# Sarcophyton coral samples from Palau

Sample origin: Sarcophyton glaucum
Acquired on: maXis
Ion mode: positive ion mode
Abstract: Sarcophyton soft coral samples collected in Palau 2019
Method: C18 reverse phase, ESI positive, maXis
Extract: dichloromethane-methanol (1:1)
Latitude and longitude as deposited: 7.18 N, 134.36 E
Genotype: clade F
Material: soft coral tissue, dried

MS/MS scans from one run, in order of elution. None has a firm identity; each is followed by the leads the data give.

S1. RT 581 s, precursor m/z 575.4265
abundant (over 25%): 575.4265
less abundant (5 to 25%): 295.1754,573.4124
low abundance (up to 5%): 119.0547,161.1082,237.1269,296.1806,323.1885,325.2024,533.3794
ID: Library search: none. Formula: undetermined. Precursor loses C3H6 to 533.3794.

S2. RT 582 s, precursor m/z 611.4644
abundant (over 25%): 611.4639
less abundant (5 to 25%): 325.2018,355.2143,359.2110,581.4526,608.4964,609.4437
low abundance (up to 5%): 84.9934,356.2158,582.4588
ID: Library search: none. Candidate ion formulas, none certain: C34H63N2O7+, score 0.72. Top candidate: [M+H]+ of C34H62N2O7. Under C34H63N2O7+: fragments: 581.4526 C33H61N2O6+, 325.2018 C18H29O5+. Precursor loses CH2O to 581.4526.

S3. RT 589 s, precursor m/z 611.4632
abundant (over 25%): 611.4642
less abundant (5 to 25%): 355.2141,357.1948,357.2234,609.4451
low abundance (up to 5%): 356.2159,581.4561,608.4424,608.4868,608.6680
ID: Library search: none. Formula: undetermined.

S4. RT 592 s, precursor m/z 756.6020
abundant (over 25%): 276.2535 [C15H34NO3+],558.5226 [C37H68NO2+]
less abundant (5 to 25%): 259.2260 [C15H31O3+],277.2572,294.2657,300.2763,396.3390 [C28H44O+•],559.5258,576.5337 [C37H70NO3+],738.5903 [C43H80NO8+]
ID: Ion formula probably C43H82NO9+. This scan alone may not settle the call. Estimated probability 0.70.

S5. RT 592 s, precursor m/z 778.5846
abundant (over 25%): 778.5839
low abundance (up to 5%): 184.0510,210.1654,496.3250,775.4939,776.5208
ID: Ion formula probably C43H81NNaO9+. Another ion of the same compound would help confirm this.

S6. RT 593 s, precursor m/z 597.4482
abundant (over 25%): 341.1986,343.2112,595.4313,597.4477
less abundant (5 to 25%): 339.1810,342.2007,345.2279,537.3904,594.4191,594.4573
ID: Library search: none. Candidate ion formulas, none certain: C33H61N2O7+, score 0.22.

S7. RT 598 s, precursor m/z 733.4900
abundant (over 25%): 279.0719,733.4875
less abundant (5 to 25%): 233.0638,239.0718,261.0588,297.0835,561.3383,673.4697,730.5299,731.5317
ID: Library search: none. Formula: undetermined.

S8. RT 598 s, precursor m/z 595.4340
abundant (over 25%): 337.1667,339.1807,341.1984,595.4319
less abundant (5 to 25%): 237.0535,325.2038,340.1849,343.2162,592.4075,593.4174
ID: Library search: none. Formula: undetermined.

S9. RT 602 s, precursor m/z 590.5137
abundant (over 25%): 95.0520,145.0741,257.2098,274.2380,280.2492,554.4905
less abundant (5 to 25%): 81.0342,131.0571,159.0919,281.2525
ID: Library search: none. Formula: undetermined. Precursor loses 2 H2O to 554.4905. By mass alone: 159.0919 C10H11N2+.

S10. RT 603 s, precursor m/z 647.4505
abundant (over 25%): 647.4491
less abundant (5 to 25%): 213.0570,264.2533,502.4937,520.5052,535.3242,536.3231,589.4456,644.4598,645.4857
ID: Ion formula probably C36H64NaO8+. This scan alone may not settle the call.

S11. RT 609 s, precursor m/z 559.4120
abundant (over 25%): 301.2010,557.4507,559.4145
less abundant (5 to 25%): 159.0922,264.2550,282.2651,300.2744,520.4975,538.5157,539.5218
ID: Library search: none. Formula: undetermined. By mass alone: 159.0922 C10H11N2+.

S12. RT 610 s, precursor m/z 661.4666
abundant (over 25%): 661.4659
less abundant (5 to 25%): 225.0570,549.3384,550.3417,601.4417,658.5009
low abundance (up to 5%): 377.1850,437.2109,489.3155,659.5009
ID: Ion formula probably C37H66NaO8+.

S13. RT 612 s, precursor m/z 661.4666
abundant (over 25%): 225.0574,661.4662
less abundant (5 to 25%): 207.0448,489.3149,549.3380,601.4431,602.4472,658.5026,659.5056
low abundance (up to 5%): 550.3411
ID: Ion formula probably C37H66NaO8+.

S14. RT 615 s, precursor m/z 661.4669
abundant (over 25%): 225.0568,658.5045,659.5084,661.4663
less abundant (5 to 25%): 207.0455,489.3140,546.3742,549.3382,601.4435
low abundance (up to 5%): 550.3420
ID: Ion formula probably C37H66NaO8+.

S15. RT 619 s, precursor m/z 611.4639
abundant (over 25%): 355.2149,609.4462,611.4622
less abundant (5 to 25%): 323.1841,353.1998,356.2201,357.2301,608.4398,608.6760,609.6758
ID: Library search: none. Candidate ion formulas, none certain: C34H63N2O7+, score 0.09.

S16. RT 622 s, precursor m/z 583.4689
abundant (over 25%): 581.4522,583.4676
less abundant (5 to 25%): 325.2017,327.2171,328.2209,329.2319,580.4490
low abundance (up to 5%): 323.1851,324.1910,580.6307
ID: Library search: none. Candidate ion formulas, none certain: C33H63N2O6+, score 0.62. Under C33H63N2O6+: assigned ions: 329.2319 C18H33O5+, 327.2171 C18H31O5+, 325.2017 C18H29O5+.

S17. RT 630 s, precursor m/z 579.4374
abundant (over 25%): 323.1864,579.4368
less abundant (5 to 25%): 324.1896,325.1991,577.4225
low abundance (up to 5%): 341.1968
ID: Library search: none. Candidate ion formulas, none certain: C33H59N2O6+, score 0.18.

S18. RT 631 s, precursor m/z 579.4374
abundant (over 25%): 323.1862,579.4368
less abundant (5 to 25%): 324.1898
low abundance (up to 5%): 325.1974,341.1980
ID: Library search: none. Candidate ion formulas, none certain: C33H59N2O6+, score 0.15.

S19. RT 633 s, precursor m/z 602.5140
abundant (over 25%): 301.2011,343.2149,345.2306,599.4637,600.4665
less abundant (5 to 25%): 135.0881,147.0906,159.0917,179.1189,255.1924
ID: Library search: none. Formula: undetermined. By mass alone: 159.0917 C10H11N2+.

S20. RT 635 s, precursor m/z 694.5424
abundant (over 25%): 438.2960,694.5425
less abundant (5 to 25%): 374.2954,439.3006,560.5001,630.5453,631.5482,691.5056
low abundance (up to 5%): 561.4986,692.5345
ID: Likely inorganic or metal-containing ion. This scan alone may not settle the call. Estimated probability 0.77.

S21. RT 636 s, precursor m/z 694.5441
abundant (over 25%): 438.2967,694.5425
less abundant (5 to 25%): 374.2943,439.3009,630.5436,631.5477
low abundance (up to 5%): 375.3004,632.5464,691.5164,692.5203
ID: Likely inorganic or metal-containing ion. This scan alone may not settle the call. Estimated probability 0.78.

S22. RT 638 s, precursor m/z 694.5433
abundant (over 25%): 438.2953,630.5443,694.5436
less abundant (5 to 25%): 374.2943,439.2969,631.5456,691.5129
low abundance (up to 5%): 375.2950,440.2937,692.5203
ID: Likely inorganic or metal-containing ion. This scan alone may not settle the call. Estimated probability 0.78.

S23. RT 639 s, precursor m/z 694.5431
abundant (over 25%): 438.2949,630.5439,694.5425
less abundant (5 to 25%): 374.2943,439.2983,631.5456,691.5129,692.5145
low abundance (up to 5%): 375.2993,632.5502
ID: Likely inorganic or metal-containing ion. This scan alone may not settle the call. Estimated probability 0.77.

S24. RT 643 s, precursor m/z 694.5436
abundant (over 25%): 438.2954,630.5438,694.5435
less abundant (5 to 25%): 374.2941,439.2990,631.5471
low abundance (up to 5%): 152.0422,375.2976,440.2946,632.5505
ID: Likely inorganic or metal-containing ion. This scan alone may not settle the call. Estimated probability 0.78.

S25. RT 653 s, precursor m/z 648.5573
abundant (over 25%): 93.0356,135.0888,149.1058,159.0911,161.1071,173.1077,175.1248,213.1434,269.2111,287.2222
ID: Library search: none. Formula: undetermined. By mass alone: 173.1077 C11H13N2+, 161.1071 C10H13N2+, 159.0911 C10H11N2+.

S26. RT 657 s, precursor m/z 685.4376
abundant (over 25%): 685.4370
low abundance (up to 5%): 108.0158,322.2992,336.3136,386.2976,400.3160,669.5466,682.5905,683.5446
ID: Ion formula probably C42H63NaO4P+. Another ion of the same compound would help confirm this.

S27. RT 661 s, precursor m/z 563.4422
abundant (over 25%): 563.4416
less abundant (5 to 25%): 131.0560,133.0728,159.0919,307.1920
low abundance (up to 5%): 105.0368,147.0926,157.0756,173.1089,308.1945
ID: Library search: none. Formula: undetermined. By mass alone: 159.0919 C10H11N2+, 157.0756 C10H9N2+.

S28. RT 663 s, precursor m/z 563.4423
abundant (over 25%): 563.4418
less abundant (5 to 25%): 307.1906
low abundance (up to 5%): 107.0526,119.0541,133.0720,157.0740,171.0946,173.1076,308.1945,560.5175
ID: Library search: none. Formula: undetermined. By mass alone: 173.1076 C11H13N2+.

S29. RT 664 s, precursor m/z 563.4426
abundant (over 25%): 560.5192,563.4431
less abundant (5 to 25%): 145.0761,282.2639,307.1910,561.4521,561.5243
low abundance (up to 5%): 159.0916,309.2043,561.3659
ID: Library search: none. Formula: undetermined. By mass alone: 159.0916 C10H11N2+, 145.0761 C9H9N2+.

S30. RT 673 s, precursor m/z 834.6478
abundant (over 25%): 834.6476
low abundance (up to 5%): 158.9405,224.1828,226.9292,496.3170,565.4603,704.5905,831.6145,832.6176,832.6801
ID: Ion formula probably C47H89NNaO9+. Another ion of the same compound would help confirm this.

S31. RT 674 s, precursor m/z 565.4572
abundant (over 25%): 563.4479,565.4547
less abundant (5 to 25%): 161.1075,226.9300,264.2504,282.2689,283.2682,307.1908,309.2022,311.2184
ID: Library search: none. Formula: undetermined. By mass alone: 161.1075 C10H13N2+.

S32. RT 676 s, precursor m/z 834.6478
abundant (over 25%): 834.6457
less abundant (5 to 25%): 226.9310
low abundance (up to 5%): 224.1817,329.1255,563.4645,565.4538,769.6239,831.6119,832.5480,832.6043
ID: Ion formula probably C47H89NNaO9+. Another ion of the same compound would help confirm this.

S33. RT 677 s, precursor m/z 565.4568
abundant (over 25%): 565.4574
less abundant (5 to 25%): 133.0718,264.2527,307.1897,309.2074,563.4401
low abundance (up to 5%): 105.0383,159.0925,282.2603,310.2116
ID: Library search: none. Formula: undetermined.

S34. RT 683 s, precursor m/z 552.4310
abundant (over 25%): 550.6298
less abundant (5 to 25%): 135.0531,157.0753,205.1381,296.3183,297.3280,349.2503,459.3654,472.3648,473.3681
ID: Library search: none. Formula: undetermined.
